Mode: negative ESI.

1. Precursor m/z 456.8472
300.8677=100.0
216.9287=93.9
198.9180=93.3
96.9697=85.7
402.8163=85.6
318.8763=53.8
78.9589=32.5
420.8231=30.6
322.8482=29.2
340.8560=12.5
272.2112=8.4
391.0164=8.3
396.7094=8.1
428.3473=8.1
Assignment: Likely inorganic or metal-containing ion. Estimated probability 0.80.

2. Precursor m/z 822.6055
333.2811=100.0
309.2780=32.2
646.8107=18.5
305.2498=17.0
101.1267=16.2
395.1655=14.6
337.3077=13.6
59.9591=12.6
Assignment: Likely formula C47H86NO8P ([M-H]-, ion C47H85NO8P-). Class: Glycerophospholipids. A better scan would help confirm this. Estimated probability 0.92.

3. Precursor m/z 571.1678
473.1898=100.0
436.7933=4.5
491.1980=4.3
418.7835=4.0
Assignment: Neutral losses: H3PO4 to 473.1898. Ranked ion formulas (unconfirmed): C18H36O18P- (62% of fragment height). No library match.

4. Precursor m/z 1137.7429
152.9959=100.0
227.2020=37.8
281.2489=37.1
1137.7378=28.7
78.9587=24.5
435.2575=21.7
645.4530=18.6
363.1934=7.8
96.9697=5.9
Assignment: Likely formula C59H112O16P2 ([M-H]-, ion C59H111O16P2-). Class: Glycerophospholipids. Estimated probability 0.77.

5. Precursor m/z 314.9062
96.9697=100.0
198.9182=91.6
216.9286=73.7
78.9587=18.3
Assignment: Likely inorganic or metal-containing ion. Estimated probability 0.80.

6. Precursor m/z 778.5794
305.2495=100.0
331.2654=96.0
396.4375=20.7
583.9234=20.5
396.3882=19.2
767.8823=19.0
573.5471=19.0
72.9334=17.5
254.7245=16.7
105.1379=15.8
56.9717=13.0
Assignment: Likely the lipid PE O-40:5 (C45H82NO7P, [M-H]-). Estimated probability 0.72.

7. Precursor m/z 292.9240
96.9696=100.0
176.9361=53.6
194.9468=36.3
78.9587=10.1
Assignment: Likely inorganic or metal-containing ion. Estimated probability 0.80.

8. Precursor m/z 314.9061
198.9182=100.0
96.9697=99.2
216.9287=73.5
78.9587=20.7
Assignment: Likely inorganic or metal-containing ion. Estimated probability 0.80.

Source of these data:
Organism or sample type: Homo sapiens
Instrument: Thermo Q Exactive Orbitrap
Preparation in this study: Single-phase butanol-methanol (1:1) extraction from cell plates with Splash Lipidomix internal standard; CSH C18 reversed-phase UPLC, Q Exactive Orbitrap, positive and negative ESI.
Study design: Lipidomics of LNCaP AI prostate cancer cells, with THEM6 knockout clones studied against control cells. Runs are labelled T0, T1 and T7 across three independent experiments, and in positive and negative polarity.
Extract: butanol-methanol (1:1)
Strain: LNCaP AI
Method: negative polarity, reversed-phase C18
Material: LNCaP AI cells
Dataset: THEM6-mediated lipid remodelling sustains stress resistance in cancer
